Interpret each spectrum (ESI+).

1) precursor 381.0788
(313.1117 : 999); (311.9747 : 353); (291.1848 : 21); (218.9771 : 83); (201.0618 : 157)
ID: Reads as inorganic or metal-containing ion. A better scan would help confirm this. tR 6.7 min. Energy setting: 35.

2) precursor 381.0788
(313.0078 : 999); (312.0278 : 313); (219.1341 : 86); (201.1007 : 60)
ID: Reads as inorganic or metal-containing ion. A better scan would help confirm this. tR 6.7 min. Energy setting: 35.

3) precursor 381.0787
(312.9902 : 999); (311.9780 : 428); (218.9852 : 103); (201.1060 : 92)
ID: Reads as inorganic or metal-containing ion. A better scan would help confirm this. tR 6.7 min. Energy setting: 35.

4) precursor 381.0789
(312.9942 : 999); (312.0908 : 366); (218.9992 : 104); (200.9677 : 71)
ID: Reads as inorganic or metal-containing ion. A better scan would help confirm this. tR 6.8 min. Energy setting: 35.

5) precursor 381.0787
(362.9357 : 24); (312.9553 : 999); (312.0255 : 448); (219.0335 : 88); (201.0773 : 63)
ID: Reads as inorganic or metal-containing ion. A better scan would help confirm this. tR 6.8 min. Energy setting: 35.

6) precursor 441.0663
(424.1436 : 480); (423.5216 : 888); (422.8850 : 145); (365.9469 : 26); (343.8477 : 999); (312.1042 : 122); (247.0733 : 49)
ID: Reads as inorganic or metal-containing ion. tR 6.8 min. Energy setting: 35.

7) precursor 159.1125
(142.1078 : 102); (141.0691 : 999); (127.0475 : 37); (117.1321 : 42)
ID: Composition C7H15N2O2+; not identified further. A better scan would help confirm this. Some main peaks are unassigned, so the spectrum may be mixed. tR 7.0 min. Energy setting: 35.

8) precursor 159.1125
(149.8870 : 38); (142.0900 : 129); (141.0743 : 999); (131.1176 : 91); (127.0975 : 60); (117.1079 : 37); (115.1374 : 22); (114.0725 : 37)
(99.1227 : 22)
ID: Composition C7H15N2O2+; not identified further. A better scan would help confirm this. Some main peaks are unassigned, so the spectrum may be mixed. tR 7.1 min. Energy setting: 35.

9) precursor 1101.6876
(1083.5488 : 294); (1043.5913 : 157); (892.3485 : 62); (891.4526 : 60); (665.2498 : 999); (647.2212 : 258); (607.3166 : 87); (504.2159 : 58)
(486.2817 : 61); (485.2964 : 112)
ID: Tentatively Aureobasidin A, CCC(C)C1NC(=O)C2CCCN2C(=O)C(Cc2ccccc2)N(C)C(=O)C(Cc2ccccc2)NC(=O)C(C(C)C)N(C)C(=O)C(C(C)CC)OC(=O)C(C(C)(C)O)N(C)C(=O)C(CC(C)C)NC(=O)C(C(C)C)N(C)C1=O or a related isomer (C60H92N8O11, [M+H]+). A better scan would help confirm this. tR 7.1 min. Energy setting: 35.
Candidates for C60H92N8O11 [M+H]+, with the chance of each: Aureobasidin A, CCC(C)C1NC(=O)C2CCCN2C(=O)C(Cc2ccccc2)N(C)C(=O)C(Cc2ccccc2)NC(=O)C(C(C)C)N(C)C(=O)C(C(C)CC)OC(=O)C(C(C)(C)O)N(C)C(=O)C(CC(C)C)NC(=O)C(C(C)C)N(C)C1=O, p=52%; other, p=48%
Peak assignments: 665.2498 C33H37N4O11+; 891.4526 C45H63N8O11+

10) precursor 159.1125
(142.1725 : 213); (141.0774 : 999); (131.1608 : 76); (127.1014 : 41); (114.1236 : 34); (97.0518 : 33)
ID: Ion C7H15N2O2+, likely [M+H]+ of C7H14N2O2; structure open. A better scan would help confirm this. tR 7.1 min. Energy setting: 35.

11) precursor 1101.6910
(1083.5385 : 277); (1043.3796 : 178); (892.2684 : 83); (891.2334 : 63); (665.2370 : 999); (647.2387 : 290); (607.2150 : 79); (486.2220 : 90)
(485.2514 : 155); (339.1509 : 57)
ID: Tentatively Aureobasidin A, CCC(C)C1NC(=O)C2CCCN2C(=O)C(Cc2ccccc2)N(C)C(=O)C(Cc2ccccc2)NC(=O)C(C(C)C)N(C)C(=O)C(C(C)CC)OC(=O)C(C(C)(C)O)N(C)C(=O)C(CC(C)C)NC(=O)C(C(C)C)N(C)C1=O or a related isomer (C60H92N8O11, [M+H]+). A better scan would help confirm this. tR 7.1 min. Energy setting: 35.
Candidates for C60H92N8O11 [M+H]+, with the chance of each: Aureobasidin A, CCC(C)C1NC(=O)C2CCCN2C(=O)C(Cc2ccccc2)N(C)C(=O)C(Cc2ccccc2)NC(=O)C(C(C)C)N(C)C(=O)C(C(C)CC)OC(=O)C(C(C)(C)O)N(C)C(=O)C(CC(C)C)NC(=O)C(C(C)C)N(C)C1=O, p=52%; other, p=48%
Peak assignments: 665.2370 C30H33N8O10+

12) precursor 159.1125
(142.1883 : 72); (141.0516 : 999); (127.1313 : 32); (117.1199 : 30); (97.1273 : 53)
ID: Composition C7H15N2O2+; not identified further. A better scan would help confirm this. Some main peaks are unassigned, so the spectrum may be mixed. tR 7.1 min. Energy setting: 35.

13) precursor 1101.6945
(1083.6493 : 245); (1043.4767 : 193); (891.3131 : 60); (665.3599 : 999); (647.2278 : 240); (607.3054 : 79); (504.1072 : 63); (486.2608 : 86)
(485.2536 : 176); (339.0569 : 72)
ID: Tentatively Aureobasidin A, CCC(C)C1NC(=O)C2CCCN2C(=O)C(Cc2ccccc2)N(C)C(=O)C(Cc2ccccc2)NC(=O)C(C(C)C)N(C)C(=O)C(C(C)CC)OC(=O)C(C(C)(C)O)N(C)C(=O)C(CC(C)C)NC(=O)C(C(C)C)N(C)C1=O or a related isomer (C60H92N8O11, [M+H]+). A better scan would help confirm this. tR 7.1 min. Energy setting: 35.
Candidates for C60H92N8O11 [M+H]+, with the chance of each: Aureobasidin A, CCC(C)C1NC(=O)C2CCCN2C(=O)C(Cc2ccccc2)N(C)C(=O)C(Cc2ccccc2)NC(=O)C(C(C)C)N(C)C(=O)C(C(C)CC)OC(=O)C(C(C)(C)O)N(C)C(=O)C(CC(C)C)NC(=O)C(C(C)C)N(C)C1=O, p=52%; other, p=48%
Peak assignments: 647.2278 C34H35N2O11+

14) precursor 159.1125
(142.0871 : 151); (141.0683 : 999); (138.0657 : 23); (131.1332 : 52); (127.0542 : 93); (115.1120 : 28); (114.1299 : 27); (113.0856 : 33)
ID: Composition C7H15N2O2+; not identified further. A better scan would help confirm this. Some main peaks are unassigned, so the spectrum may be mixed. tR 7.2 min. Energy setting: 35.

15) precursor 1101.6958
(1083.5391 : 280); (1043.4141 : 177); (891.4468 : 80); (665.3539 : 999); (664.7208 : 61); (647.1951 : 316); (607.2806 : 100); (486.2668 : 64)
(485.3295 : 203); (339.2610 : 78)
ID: Tentatively Aureobasidin A, CCC(C)C1NC(=O)C2CCCN2C(=O)C(Cc2ccccc2)N(C)C(=O)C(Cc2ccccc2)NC(=O)C(C(C)C)N(C)C(=O)C(C(C)CC)OC(=O)C(C(C)(C)O)N(C)C(=O)C(CC(C)C)NC(=O)C(C(C)C)N(C)C1=O or a related isomer (C60H92N8O11, [M+H]+). tR 7.2 min. Energy setting: 35.
Candidates for C60H92N8O11 [M+H]+, with the chance of each: Aureobasidin A, CCC(C)C1NC(=O)C2CCCN2C(=O)C(Cc2ccccc2)N(C)C(=O)C(Cc2ccccc2)NC(=O)C(C(C)C)N(C)C(=O)C(C(C)CC)OC(=O)C(C(C)(C)O)N(C)C(=O)C(CC(C)C)NC(=O)C(C(C)C)N(C)C1=O, p=32%; other, p=68%
Peak assignments: 647.1951 C32H31N4O11+

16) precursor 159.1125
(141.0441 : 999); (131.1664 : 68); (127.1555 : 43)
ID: Composition C7H15N2O2+; not identified further. A better scan would help confirm this. Some main peaks are unassigned, so the spectrum may be mixed. tR 7.2 min. Energy setting: 35.

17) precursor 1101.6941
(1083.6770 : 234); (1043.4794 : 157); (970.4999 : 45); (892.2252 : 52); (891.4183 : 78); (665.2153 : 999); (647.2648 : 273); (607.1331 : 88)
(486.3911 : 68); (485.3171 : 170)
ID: Tentatively Aureobasidin A, CCC(C)C1NC(=O)C2CCCN2C(=O)C(Cc2ccccc2)N(C)C(=O)C(Cc2ccccc2)NC(=O)C(C(C)C)N(C)C(=O)C(C(C)CC)OC(=O)C(C(C)(C)O)N(C)C(=O)C(CC(C)C)NC(=O)C(C(C)C)N(C)C1=O or a related isomer (C60H92N8O11, [M+H]+). A better scan would help confirm this. tR 7.2 min. Energy setting: 35.
Candidates for C60H92N8O11 [M+H]+, with the chance of each: Aureobasidin A, CCC(C)C1NC(=O)C2CCCN2C(=O)C(Cc2ccccc2)N(C)C(=O)C(Cc2ccccc2)NC(=O)C(C(C)C)N(C)C(=O)C(C(C)CC)OC(=O)C(C(C)(C)O)N(C)C(=O)C(CC(C)C)NC(=O)C(C(C)C)N(C)C1=O, p=52%; other, p=48%
Peak assignments: 665.2153 C31H33N6O11+; 1083.6770 C60H91N8O10+ (loss of H2O)

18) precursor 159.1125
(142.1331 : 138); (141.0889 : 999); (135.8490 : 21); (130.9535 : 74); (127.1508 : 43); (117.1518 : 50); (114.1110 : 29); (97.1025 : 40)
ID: Composition C7H15N2O2+; not identified further. A better scan would help confirm this. Some main peaks are unassigned, so the spectrum may be mixed. tR 7.2 min. Energy setting: 35.

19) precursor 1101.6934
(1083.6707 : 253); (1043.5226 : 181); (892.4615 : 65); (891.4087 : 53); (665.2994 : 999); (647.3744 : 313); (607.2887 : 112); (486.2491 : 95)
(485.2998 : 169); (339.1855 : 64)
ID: Tentatively Aureobasidin A, CCC(C)C1NC(=O)C2CCCN2C(=O)C(Cc2ccccc2)N(C)C(=O)C(Cc2ccccc2)NC(=O)C(C(C)C)N(C)C(=O)C(C(C)CC)OC(=O)C(C(C)(C)O)N(C)C(=O)C(CC(C)C)NC(=O)C(C(C)C)N(C)C1=O or a related isomer (C60H92N8O11, [M+H]+). A better scan would help confirm this. tR 7.2 min. Energy setting: 35.
Candidates for C60H92N8O11 [M+H]+, with the chance of each: Aureobasidin A, CCC(C)C1NC(=O)C2CCCN2C(=O)C(Cc2ccccc2)N(C)C(=O)C(Cc2ccccc2)NC(=O)C(C(C)C)N(C)C(=O)C(C(C)CC)OC(=O)C(C(C)(C)O)N(C)C(=O)C(CC(C)C)NC(=O)C(C(C)C)N(C)C1=O, p=52%; other, p=48%

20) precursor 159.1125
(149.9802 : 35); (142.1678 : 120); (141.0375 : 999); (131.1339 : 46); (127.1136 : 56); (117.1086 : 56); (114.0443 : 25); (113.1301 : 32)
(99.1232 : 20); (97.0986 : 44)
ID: Composition C7H15N2O2+; not identified further. A better scan would help confirm this. Some main peaks are unassigned, so the spectrum may be mixed. tR 7.3 min. Energy setting: 35.

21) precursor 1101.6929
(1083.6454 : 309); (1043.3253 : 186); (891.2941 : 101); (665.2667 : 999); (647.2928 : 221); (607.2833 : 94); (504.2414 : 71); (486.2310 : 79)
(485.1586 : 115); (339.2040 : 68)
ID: Tentatively Aureobasidin A, CCC(C)C1NC(=O)C2CCCN2C(=O)C(Cc2ccccc2)N(C)C(=O)C(Cc2ccccc2)NC(=O)C(C(C)C)N(C)C(=O)C(C(C)CC)OC(=O)C(C(C)(C)O)N(C)C(=O)C(CC(C)C)NC(=O)C(C(C)C)N(C)C1=O or a related isomer (C60H92N8O11, [M+H]+). A better scan would help confirm this. tR 7.3 min. Energy setting: 35.
Candidates for C60H92N8O11 [M+H]+, with the chance of each: Aureobasidin A, CCC(C)C1NC(=O)C2CCCN2C(=O)C(Cc2ccccc2)N(C)C(=O)C(Cc2ccccc2)NC(=O)C(C(C)C)N(C)C(=O)C(C(C)CC)OC(=O)C(C(C)(C)O)N(C)C(=O)C(CC(C)C)NC(=O)C(C(C)C)N(C)C1=O, p=52%; other, p=48%

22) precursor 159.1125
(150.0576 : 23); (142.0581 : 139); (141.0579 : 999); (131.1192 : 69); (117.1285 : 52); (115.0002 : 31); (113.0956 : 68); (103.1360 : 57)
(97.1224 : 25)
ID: Composition C7H15N2O2+; not identified further. A better scan would help confirm this. Some main peaks are unassigned, so the spectrum may be mixed. tR 7.3 min. Energy setting: 35.

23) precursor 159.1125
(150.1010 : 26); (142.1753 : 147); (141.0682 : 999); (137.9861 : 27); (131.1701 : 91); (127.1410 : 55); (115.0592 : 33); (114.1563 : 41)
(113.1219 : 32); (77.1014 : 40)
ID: Composition C7H15N2O2+; not identified further. A better scan would help confirm this. Some main peaks are unassigned, so the spectrum may be mixed. tR 7.4 min. Energy setting: 35.

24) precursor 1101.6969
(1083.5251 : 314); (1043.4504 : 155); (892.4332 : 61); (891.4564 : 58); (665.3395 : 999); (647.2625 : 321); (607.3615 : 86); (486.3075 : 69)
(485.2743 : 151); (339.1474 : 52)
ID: Tentatively Aureobasidin A, CCC(C)C1NC(=O)C2CCCN2C(=O)C(Cc2ccccc2)N(C)C(=O)C(Cc2ccccc2)NC(=O)C(C(C)C)N(C)C(=O)C(C(C)CC)OC(=O)C(C(C)(C)O)N(C)C(=O)C(CC(C)C)NC(=O)C(C(C)C)N(C)C1=O or a related isomer (C60H92N8O11, [M+H]+). tR 7.4 min. Energy setting: 35.
Peak assignments: 891.4564 C45H63N8O11+

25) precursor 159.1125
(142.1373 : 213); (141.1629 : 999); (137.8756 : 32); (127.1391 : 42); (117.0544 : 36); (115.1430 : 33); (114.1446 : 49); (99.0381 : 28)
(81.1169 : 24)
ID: Composition C7H15N2O2+; not identified further. A better scan would help confirm this. Some main peaks are unassigned, so the spectrum may be mixed. tR 7.4 min. Energy setting: 35.

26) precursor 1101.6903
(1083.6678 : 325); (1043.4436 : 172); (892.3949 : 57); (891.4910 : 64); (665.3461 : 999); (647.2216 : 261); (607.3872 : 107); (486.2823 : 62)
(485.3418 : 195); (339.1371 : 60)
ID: Tentatively Aureobasidin A, CCC(C)C1NC(=O)C2CCCN2C(=O)C(Cc2ccccc2)N(C)C(=O)C(Cc2ccccc2)NC(=O)C(C(C)C)N(C)C(=O)C(C(C)CC)OC(=O)C(C(C)(C)O)N(C)C(=O)C(CC(C)C)NC(=O)C(C(C)C)N(C)C1=O or a related isomer (C60H92N8O11, [M+H]+). A better scan would help confirm this. tR 7.4 min. Energy setting: 35.
Candidates for C60H92N8O11 [M+H]+, with the chance of each: Aureobasidin A, CCC(C)C1NC(=O)C2CCCN2C(=O)C(Cc2ccccc2)N(C)C(=O)C(Cc2ccccc2)NC(=O)C(C(C)C)N(C)C(=O)C(C(C)CC)OC(=O)C(C(C)(C)O)N(C)C(=O)C(CC(C)C)NC(=O)C(C(C)C)N(C)C1=O, p=52%; CCC(C)C1OC(=O)C(C(C)(C)O)N(C)C(=O)C(CC(C)C)NC(=O)C(C(C)C)N(C)C(=O)C(CC(C)C)NC(=O)C2CCCN2C(=O)C(Cc2ccccc2)N(C)C(=O)C(Cc2ccccc2)NC(=O)C(C(C)C)N(C)C1=O, p=11%; CCC(C)C1NC(=O)C2CCCN2C(=O)C(Cc2ccccc2)N(C)C(=O)C(Cc2ccccc2)NC(=O)C(C(C)C)N(C)C(=O)C(C(C)CC)OC(=O)C(C(O)CC)N(C)C(=O)C(CC(C)C)NC(=O)C(C(C)C)N(C)C1=O, p=4%; CCC(C)C1N=C(O)C2CCCN2C(=O)C(C(O)c2ccccc2)N(C)C(=O)C(Cc2ccccc2)N=C(O)C(C(C)C)N(C)C(=O)C(C(C)CC)OC(=O)C(C(C)C)N(C)C(=O)C(CC(C)C)N=C(O)C(C(C)C)N(C)C1=O, p=4%; CCC(C)C1NC(=O)C2CCCN2C(=O)C(Cc2ccccc2)N(C)C(=O)C(Cc2ccccc2)NC(=O)C(C(C)C)N(C)C(=O)C(C(C)CC)OC(=O)C(C(C)CO)N(C)C(=O)C(CC(C)C)NC(=O)C(C(C)C)N(C)C1=O, p=3%; other, p=26%

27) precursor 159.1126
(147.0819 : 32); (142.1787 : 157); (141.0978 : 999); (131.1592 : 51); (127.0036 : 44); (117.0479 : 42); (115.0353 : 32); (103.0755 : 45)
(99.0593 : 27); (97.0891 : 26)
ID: Composition C7H15N2O2+; not identified further. A better scan would help confirm this. Some main peaks are unassigned, so the spectrum may be mixed. tR 7.5 min. Energy setting: 35.

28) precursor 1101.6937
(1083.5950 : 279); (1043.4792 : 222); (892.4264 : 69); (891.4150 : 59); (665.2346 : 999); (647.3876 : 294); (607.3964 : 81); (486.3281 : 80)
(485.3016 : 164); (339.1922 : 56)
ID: Tentatively Aureobasidin A, CCC(C)C1NC(=O)C2CCCN2C(=O)C(Cc2ccccc2)N(C)C(=O)C(Cc2ccccc2)NC(=O)C(C(C)C)N(C)C(=O)C(C(C)CC)OC(=O)C(C(C)(C)O)N(C)C(=O)C(CC(C)C)NC(=O)C(C(C)C)N(C)C1=O or a related isomer (C60H92N8O11, [M+H]+). tR 7.5 min. Energy setting: 35.
Candidates for C60H92N8O11 [M+H]+, with the chance of each: Aureobasidin A, CCC(C)C1NC(=O)C2CCCN2C(=O)C(Cc2ccccc2)N(C)C(=O)C(Cc2ccccc2)NC(=O)C(C(C)C)N(C)C(=O)C(C(C)CC)OC(=O)C(C(C)(C)O)N(C)C(=O)C(CC(C)C)NC(=O)C(C(C)C)N(C)C1=O, p=56%; other, p=44%
Peak assignments: 665.2346 C30H33N8O10+

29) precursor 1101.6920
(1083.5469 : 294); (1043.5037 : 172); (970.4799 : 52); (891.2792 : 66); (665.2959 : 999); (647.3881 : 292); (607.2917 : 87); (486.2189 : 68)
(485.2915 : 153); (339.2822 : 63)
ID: Tentatively Aureobasidin A, CCC(C)C1NC(=O)C2CCCN2C(=O)C(Cc2ccccc2)N(C)C(=O)C(Cc2ccccc2)NC(=O)C(C(C)C)N(C)C(=O)C(C(C)CC)OC(=O)C(C(C)(C)O)N(C)C(=O)C(CC(C)C)NC(=O)C(C(C)C)N(C)C1=O or a related isomer (C60H92N8O11, [M+H]+). tR 7.5 min. Energy setting: 35.
Candidates for C60H92N8O11 [M+H]+, with the chance of each: Aureobasidin A, CCC(C)C1NC(=O)C2CCCN2C(=O)C(Cc2ccccc2)N(C)C(=O)C(Cc2ccccc2)NC(=O)C(C(C)C)N(C)C(=O)C(C(C)CC)OC(=O)C(C(C)(C)O)N(C)C(=O)C(CC(C)C)NC(=O)C(C(C)C)N(C)C1=O, p=56%; other, p=44%

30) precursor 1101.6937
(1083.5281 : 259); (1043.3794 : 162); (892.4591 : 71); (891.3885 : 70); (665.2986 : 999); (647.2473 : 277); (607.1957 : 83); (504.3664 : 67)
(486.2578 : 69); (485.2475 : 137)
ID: Tentatively Aureobasidin A, CCC(C)C1NC(=O)C2CCCN2C(=O)C(Cc2ccccc2)N(C)C(=O)C(Cc2ccccc2)NC(=O)C(C(C)C)N(C)C(=O)C(C(C)CC)OC(=O)C(C(C)(C)O)N(C)C(=O)C(CC(C)C)NC(=O)C(C(C)C)N(C)C1=O or a related isomer (C60H92N8O11, [M+H]+). A better scan would help confirm this. tR 7.6 min. Energy setting: 35.
Candidates for C60H92N8O11 [M+H]+, with the chance of each: Aureobasidin A, CCC(C)C1NC(=O)C2CCCN2C(=O)C(Cc2ccccc2)N(C)C(=O)C(Cc2ccccc2)NC(=O)C(C(C)C)N(C)C(=O)C(C(C)CC)OC(=O)C(C(C)(C)O)N(C)C(=O)C(CC(C)C)NC(=O)C(C(C)C)N(C)C1=O, p=52%; CCC(C)C1OC(=O)C(C(C)(C)O)N(C)C(=O)C(CC(C)C)NC(=O)C(C(C)C)N(C)C(=O)C(CC(C)C)NC(=O)C2CCCN2C(=O)C(Cc2ccccc2)N(C)C(=O)C(Cc2ccccc2)NC(=O)C(C(C)C)N(C)C1=O, p=11%; CCC(C)C1NC(=O)C2CCCN2C(=O)C(Cc2ccccc2)N(C)C(=O)C(Cc2ccccc2)NC(=O)C(C(C)C)N(C)C(=O)C(C(C)CC)OC(=O)C(C(O)CC)N(C)C(=O)C(CC(C)C)NC(=O)C(C(C)C)N(C)C1=O, p=4%; CCC(C)C1N=C(O)C2CCCN2C(=O)C(C(O)c2ccccc2)N(C)C(=O)C(Cc2ccccc2)N=C(O)C(C(C)C)N(C)C(=O)C(C(C)CC)OC(=O)C(C(C)C)N(C)C(=O)C(CC(C)C)N=C(O)C(C(C)C)N(C)C1=O, p=4%; CCC(C)C1NC(=O)C2CCCN2C(=O)C(Cc2ccccc2)N(C)C(=O)C(Cc2ccccc2)NC(=O)C(C(C)C)N(C)C(=O)C(C(C)CC)OC(=O)C(C(C)CO)N(C)C(=O)C(CC(C)C)NC(=O)C(C(C)C)N(C)C1=O, p=3%; other, p=26%
Peak assignments: 607.1957 C31H31N2O11+

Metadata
Study organism: Brassica oleracea var. capitata
Mass spectrometer: LTQ-FT (Thermo Fisher Scientific)
Sample: organism: Brassica oleracea var. capitata; cultivar: Satsuki Jouou; tissue: leaf
Dataset: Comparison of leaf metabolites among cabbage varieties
